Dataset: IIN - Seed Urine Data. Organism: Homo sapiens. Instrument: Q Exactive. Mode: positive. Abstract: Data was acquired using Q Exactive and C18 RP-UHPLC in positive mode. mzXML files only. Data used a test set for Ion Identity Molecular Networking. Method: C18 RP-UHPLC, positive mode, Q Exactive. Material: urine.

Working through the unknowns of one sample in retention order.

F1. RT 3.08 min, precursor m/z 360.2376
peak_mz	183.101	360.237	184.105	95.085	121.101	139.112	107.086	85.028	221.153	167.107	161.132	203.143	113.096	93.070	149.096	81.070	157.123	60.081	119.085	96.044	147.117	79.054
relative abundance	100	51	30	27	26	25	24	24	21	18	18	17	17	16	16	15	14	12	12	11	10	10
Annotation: Tentative composition C18H34NO6+. Estimated probability 0.59.
Peak formulas, by exact mass: 60.081: C3H10N+; 79.054: C6H7+; 81.070: C6H9+; 85.028: C4H5O2+; 93.070: C7H9+; 95.085: C7H11+; 96.044: C5H6NO+; 107.086: C8H11+; 113.096: C7H13O+; 119.085: C9H11+; 121.101: C9H13+; 139.112: C9H15O+; 147.117: C11H15+; 149.096: C10H13O+; 157.123: C9H17O2+; 161.132: C12H17+; 167.107: C10H15O2+; 183.101: C10H15O3+; 360.237: C18H34NO6+ (precursor)

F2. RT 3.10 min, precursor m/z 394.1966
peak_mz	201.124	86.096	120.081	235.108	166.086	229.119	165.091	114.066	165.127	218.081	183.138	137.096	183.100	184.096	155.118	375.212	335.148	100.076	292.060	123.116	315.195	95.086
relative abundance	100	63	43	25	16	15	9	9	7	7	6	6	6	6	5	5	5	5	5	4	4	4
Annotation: [M+H]+ of C19H27N3O6; a weak lead is Leu-Phe-Asp, CC(C)CC(N)C(=O)NC(Cc1ccccc1)C(=O)NC(CC(=O)O)C(=O)O or something close to it. Estimated probability 0.51.
Peak formulas, by exact mass: 86.096: C5H12N+; 100.076: C5H10NO+; 114.066: C4H8N3O+; 120.081: C8H10N+; 123.116: C9H15+; 137.096: C9H13O+; 155.118: C8H15N2O+; 165.091: C10H13O2+; 165.127: C11H17O+; 166.086: C9H12NO2+; 183.138: C11H19O2+; 184.096: C9H14NO3+; 201.124: C9H17N2O3+; 218.081: C12H12NO3+; 229.119: C10H17N2O4+; 235.108: C12H15N2O3+; 335.148: C18H23O6+

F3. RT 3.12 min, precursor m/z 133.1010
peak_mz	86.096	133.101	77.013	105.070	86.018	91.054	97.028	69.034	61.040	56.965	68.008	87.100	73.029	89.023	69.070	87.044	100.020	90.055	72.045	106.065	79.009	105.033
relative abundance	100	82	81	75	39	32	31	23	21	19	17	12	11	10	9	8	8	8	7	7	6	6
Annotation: Neutral losses: C2H4 to 105.070, C3H6 to 91.054. Low-mass fragments fit 105.070 C8H9+, 91.054 C7H7+, 69.070 C5H9+. No confident formula. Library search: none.

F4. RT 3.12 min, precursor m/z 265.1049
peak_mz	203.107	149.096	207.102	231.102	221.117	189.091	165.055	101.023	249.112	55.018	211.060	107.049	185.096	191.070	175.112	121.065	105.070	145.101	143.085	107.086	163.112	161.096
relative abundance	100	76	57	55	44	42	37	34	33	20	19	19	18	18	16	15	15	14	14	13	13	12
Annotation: Tentative composition C12H18NaO5+. A better scan would help confirm this. Estimated probability 0.69.
Peak formulas, by exact mass: 55.018: C3H3O+; 101.023: C4H5O3+; 105.070: C8H9+; 107.049: C7H7O+; 107.086: C8H11+; 121.065: C8H9O+; 143.085: C11H11+; 145.101: C11H13+; 149.096: C10H13O+; 161.096: C11H13O+; 163.112: C11H15O+; 165.055: C9H9O3+; 189.091: C12H13O2+; 191.070: C11H11O3+; 207.102: C12H15O3+

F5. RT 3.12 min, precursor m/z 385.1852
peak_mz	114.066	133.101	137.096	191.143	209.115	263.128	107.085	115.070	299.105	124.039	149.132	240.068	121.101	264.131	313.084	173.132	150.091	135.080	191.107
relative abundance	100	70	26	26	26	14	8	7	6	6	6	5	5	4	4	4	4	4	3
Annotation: C19H29O8+; most likely C19H28O8 as [M+H]+. No structure assigned. Class: Fatty Acyls. Estimated probability 0.87.
Structure candidates for C19H28O8 [M+H]+, most likely first: CC1=CC(=O)CC(C)(C)C1C=CC(C)OC1OC(C(=O)O)C(O)C(O)C1O (in silico), p=0.13; other, p=0.87
Peak formulas, by exact mass: 107.085: C8H11+; 121.101: C9H13+; 133.101: C10H13+; 137.096: C9H13O+; 149.132: C11H17+; 173.132: C13H17+; 191.143: C13H19O+; 263.128: C15H19O4+

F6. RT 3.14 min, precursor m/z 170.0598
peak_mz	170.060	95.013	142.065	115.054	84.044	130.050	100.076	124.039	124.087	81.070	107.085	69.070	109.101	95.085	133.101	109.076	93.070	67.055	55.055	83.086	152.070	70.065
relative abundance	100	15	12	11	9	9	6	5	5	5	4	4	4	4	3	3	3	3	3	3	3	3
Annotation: The ion is C11H8NO+. A better scan would help confirm this.

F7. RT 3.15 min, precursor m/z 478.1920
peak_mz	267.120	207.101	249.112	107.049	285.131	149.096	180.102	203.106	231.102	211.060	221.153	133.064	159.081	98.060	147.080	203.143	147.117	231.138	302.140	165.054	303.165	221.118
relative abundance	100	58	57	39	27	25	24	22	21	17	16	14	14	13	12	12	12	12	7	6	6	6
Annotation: The ion is C20H32NO12+. Estimated probability 0.99.
Peak formulas, by exact mass: 107.049: C7H7O+; 133.064: C9H9O+; 147.080: C10H11O+; 147.117: C11H15+; 149.096: C10H13O+; 159.081: C11H11O+; 165.054: C9H9O3+; 180.102: C10H14NO2+; 203.106: C13H15O2+; 203.143: C14H19O+; 207.101: C12H15O3+; 211.060: C10H11O5+; 221.118: C13H17O3+; 221.153: C14H21O2+; 231.102: C14H15O3+; 231.138: C15H19O2+; 249.112: C14H17O4+; 302.140: C17H20NO4+

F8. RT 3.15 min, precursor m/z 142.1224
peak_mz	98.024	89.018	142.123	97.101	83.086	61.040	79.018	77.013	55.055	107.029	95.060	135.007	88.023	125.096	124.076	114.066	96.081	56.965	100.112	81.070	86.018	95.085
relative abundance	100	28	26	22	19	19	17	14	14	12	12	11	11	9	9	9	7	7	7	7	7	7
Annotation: The ion is C8H16NO+. Much of the strong signal is not assigned to this ion.

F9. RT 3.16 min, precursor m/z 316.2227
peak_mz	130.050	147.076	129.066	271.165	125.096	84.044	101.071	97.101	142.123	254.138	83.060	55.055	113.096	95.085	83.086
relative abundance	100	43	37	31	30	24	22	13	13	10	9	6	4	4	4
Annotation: C15H30N3O4+; most likely C15H26N2O4 as [M+NH4]+. No structure assigned. Class: Carboxylic acids and derivatives. Estimated probability 0.77.
Peak formulas, by exact mass: 55.055: C4H7+; 83.060: C4H7N2+; 84.044: C4H6NO+; 97.101: C7H13+; 101.071: C4H9N2O+; 113.096: C7H13O+; 125.096: C8H13O+; 129.066: C5H9N2O2+; 130.050: C5H8NO3+; 142.123: C8H16NO+; 147.076: C5H11N2O3+; 271.165: C13H23N2O4+

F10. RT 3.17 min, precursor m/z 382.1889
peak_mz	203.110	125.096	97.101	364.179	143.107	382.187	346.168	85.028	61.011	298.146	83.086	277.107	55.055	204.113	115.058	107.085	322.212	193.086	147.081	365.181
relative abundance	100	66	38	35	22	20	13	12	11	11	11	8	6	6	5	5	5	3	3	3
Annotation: Tentative composition C16H32NO7S+. Estimated probability 0.51.
Peak formulas, by exact mass: 55.055: C4H7+; 61.011: C2H5S+; 83.086: C6H11+; 85.028: C4H5O2+; 97.101: C7H13+; 107.085: C8H11+; 115.058: C6H11S+; 125.096: C8H13O+; 143.107: C8H15O2+; 203.110: C10H19O2S+; 298.146: C15H24NO3S+; 346.168: C16H28NO5S+; 364.179: C16H30NO6S+; 382.187: C16H32NO7S+ (precursor)

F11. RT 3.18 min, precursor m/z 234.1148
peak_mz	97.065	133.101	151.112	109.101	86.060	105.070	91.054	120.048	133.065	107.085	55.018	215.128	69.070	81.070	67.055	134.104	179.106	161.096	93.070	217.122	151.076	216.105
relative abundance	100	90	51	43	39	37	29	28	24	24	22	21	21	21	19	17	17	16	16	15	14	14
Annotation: C10H20NO3S+; most likely C10H19NO3S as [M+H]+. No structure assigned. Class: Fatty Acyls. A better scan would help confirm this. Estimated probability 0.83.
Structure candidates for C10H19NO3S [M+H]+, most likely first: CCC(O)C(C)C(=O)SCCNC(C)=O, p=0.13; S-(2-acetamidoethyl) (3S)-3-hydroxyhexanethioate, CCCC(O)CC(=O)SCCNC(C)=O (in silico), p=0.11; CCCCC(O)C(=O)SCCNC(C)=O (in silico), p=0.03; other, p=0.73
Peak formulas, by exact mass: 55.018: C3H3O+; 67.055: C5H7+; 69.070: C5H9+; 81.070: C6H9+; 86.060: C4H8NO+; 91.054: C7H7+; 93.070: C7H9+; 97.065: C6H9O+; 105.070: C8H9+; 107.085: C8H11+; 109.101: C8H13+; 120.048: C4H10NOS+; 133.065: C9H9O+; 133.101: C10H13+; 151.076: C9H11O2+; 151.112: C10H15O+; 216.105: C10H18NO2S+

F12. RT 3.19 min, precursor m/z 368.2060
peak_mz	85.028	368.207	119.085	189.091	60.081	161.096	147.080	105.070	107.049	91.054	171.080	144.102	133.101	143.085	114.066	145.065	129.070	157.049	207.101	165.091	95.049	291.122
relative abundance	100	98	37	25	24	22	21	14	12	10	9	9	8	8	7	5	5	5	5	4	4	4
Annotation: A weak lead: CAR 12:4;O2, C19H29NO6, [M+H]+. Estimated probability 0.51.
Peak formulas, by exact mass: 60.081: C3H10N+; 85.028: C4H5O2+; 91.054: C7H7+; 95.049: C6H7O+; 105.070: C8H9+; 107.049: C7H7O+; 119.085: C9H11+; 129.070: C10H9+; 133.101: C10H13+; 143.085: C11H11+; 144.102: C7H14NO2+; 145.065: C10H9O+; 147.080: C10H11O+; 157.049: C7H9O4+; 161.096: C11H13O+; 165.091: C10H13O2+; 171.080: C12H11O+; 189.091: C12H13O2+; 207.101: C12H15O3+; 291.122: C16H19O5+; 368.207: C19H30NO6+ (precursor)

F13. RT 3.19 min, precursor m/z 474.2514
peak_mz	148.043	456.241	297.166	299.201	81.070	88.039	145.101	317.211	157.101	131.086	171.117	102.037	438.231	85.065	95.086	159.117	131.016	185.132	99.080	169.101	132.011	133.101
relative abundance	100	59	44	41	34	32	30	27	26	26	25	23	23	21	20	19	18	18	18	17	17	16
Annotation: C23H40NO7S+; most likely C23H39NO7S as [M+H]+. No structure assigned. Estimated probability 0.79.
Peak formulas, by exact mass: 81.070: C6H9+; 85.065: C5H9O+; 88.039: C3H6NO2+; 95.086: C7H11+; 99.080: C6H11O+; 102.037: C4H8NS+; 131.016: C5H7O2S+; 131.086: C10H11+; 132.011: C4H6NO2S+; 133.101: C10H13+; 145.101: C11H13+; 148.043: C5H10NO2S+; 157.101: C12H13+; 159.117: C12H15+; 169.101: C13H13+; 171.117: C13H15+; 185.132: C14H17+; 297.166: C20H25S+; 299.201: C20H27O2+; 317.211: C20H29O3+; 438.231: C23H36NO5S+; 456.241: C23H38NO6S+

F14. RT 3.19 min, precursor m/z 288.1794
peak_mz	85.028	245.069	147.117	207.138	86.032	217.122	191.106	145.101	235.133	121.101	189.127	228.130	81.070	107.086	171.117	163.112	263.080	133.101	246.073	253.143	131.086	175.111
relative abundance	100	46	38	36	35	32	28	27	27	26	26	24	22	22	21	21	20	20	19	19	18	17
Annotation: C14H26NO5+; most likely C14H22O5 as [M+NH4]+. No structure assigned. A better scan would help confirm this. Estimated probability 0.82.
Peak formulas, by exact mass: 81.070: C6H9+; 85.028: C4H5O2+; 107.086: C8H11+; 121.101: C9H13+; 131.086: C10H11+; 133.101: C10H13+; 145.101: C11H13+; 147.117: C11H15+; 163.112: C11H15O+; 171.117: C13H15+; 175.111: C12H15O+; 189.127: C13H17O+; 191.106: C12H15O2+; 207.138: C13H19O2+; 217.122: C14H17O2+; 235.133: C14H19O3+; 253.143: C14H21O4+

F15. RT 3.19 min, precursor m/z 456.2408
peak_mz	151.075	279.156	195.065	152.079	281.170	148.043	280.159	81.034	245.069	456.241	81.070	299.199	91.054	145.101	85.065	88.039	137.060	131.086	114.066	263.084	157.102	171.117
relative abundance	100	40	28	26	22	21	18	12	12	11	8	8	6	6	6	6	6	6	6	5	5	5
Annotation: Tentative composition C23H38NO6S+. Estimated probability 0.59.
Peak formulas, by exact mass: 81.034: C5H5O+; 81.070: C6H9+; 85.065: C5H9O+; 88.039: C3H6NO2+; 91.054: C7H7+; 131.086: C10H11+; 137.060: C8H9O2+; 145.101: C11H13+; 148.043: C5H10NO2S+; 151.075: C9H11O2+; 157.102: C12H13+; 171.117: C13H15+; 195.065: C10H11O4+; 245.069: C13H11NO4+•; 299.199: C20H27O2+; 456.241: C23H38NO6S+ (precursor)

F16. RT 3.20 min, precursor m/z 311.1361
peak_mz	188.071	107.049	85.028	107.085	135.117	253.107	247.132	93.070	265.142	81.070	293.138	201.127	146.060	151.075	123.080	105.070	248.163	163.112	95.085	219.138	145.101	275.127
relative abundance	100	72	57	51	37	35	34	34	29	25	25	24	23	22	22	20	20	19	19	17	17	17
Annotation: Low-mass fragments fit 163.112 C11H15O+, 145.101 C11H13+, 135.117 C10H15+, 123.080 C8H11O+, 107.085 C8H11+, 107.049 C7H7O+, 105.070 C8H9+, 95.085 C7H11+, 93.070 C7H9+, 85.028 C4H5O2+, 81.070 C6H9+. No confident formula. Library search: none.

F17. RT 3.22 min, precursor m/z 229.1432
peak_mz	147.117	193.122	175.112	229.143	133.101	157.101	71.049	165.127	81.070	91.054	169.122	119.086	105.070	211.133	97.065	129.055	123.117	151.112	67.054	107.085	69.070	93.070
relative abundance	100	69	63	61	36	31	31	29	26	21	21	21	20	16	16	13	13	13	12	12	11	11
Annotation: Probably FA 12:2;O2, C12H20O4, as [M+H]+. Estimated probability 0.72.
Peak formulas, by exact mass: 67.054: C5H7+; 69.070: C5H9+; 71.049: C4H7O+; 81.070: C6H9+; 91.054: C7H7+; 93.070: C7H9+; 97.065: C6H9O+; 105.070: C8H9+; 107.085: C8H11+; 119.086: C9H11+; 123.117: C9H15+; 129.055: C6H9O3+; 133.101: C10H13+; 147.117: C11H15+; 151.112: C10H15O+; 157.101: C12H13+; 165.127: C11H17O+; 169.122: C10H17O2+; 175.112: C12H15O+; 193.122: C12H17O2+; 211.133: C12H19O3+; 229.143: C12H21O4+ (precursor)

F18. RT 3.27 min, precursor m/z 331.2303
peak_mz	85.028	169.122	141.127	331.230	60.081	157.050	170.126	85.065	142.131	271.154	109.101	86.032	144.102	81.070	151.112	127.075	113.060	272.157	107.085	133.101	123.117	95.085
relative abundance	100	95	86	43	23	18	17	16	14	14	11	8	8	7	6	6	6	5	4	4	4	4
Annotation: A weak lead: CAR 10:1;O, C17H31NO5, [M+H]+. What was isolated is the M+1 isotope of that ion. Estimated probability 0.55.

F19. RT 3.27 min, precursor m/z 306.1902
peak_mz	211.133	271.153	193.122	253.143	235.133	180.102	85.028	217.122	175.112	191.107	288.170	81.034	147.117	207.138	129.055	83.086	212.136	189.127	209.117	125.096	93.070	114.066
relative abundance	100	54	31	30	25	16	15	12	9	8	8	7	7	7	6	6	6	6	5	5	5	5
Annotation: Tentative composition C14H28NO6+. Estimated probability 0.56.
Peak formulas, by exact mass: 81.034: C5H5O+; 83.086: C6H11+; 85.028: C4H5O2+; 93.070: C7H9+; 125.096: C8H13O+; 129.055: C6H9O3+; 147.117: C11H15+; 175.112: C12H15O+; 189.127: C13H17O+; 191.107: C12H15O2+; 193.122: C12H17O2+; 207.138: C13H19O2+; 209.117: C12H17O3+; 211.133: C12H19O3+; 217.122: C14H17O2+; 235.133: C14H19O3+; 253.143: C14H21O4+; 271.153: C14H23O5+

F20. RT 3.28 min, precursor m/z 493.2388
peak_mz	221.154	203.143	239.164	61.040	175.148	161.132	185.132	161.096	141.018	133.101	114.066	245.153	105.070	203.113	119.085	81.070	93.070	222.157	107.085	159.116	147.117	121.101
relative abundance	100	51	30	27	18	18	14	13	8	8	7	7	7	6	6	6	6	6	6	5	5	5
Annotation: Candidate ion formulas, none certain: C21H37N2O11+ (93% of fragment height). Under C21H37N2O11+: fragment formulas: 245.153 C16H21O2+, 239.164 C14H23O3+, 221.154 C14H21O2+, 203.143 C14H19O+, 185.132 C14H17+, 175.148 C13H19+, 161.132 C12H17+, 161.096 C11H13O+, 159.116 C12H15+, 147.117 C11H15+, 141.018 C6H5O4+, 133.101 C10H13+, 121.101 C9H13+, 119.085 C9H11+, 107.085 C8H11+, 105.070 C8H9+, 93.070 C7H9+, 81.070 C6H9+. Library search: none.

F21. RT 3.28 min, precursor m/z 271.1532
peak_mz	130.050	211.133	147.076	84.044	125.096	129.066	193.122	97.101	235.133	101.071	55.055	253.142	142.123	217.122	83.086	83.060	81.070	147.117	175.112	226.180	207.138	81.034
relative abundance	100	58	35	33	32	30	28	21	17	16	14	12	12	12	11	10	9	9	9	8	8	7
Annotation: The ion is C14H23O5+. This ion alone may not settle the call. Much of the strong signal is not assigned to this ion.

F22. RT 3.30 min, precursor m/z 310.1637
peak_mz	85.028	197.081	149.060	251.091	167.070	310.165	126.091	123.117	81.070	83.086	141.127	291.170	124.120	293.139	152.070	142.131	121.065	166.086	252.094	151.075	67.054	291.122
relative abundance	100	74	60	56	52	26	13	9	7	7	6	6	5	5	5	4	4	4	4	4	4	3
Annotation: Tentative composition C16H24NO5+. Estimated probability 0.61.
Peak formulas, by exact mass: 81.070: C6H9+; 83.086: C6H11+; 85.028: C4H5O2+; 121.065: C8H9O+; 123.117: C9H15+; 126.091: C7H12NO+; 141.127: C9H17O+; 149.060: C9H9O2+; 151.075: C9H11O2+; 152.070: C8H10NO2+; 166.086: C9H12NO2+; 167.070: C9H11O3+; 197.081: C10H13O4+; 251.091: C13H15O5+; 293.139: C16H21O5+; 310.165: C16H24NO5+ (precursor)
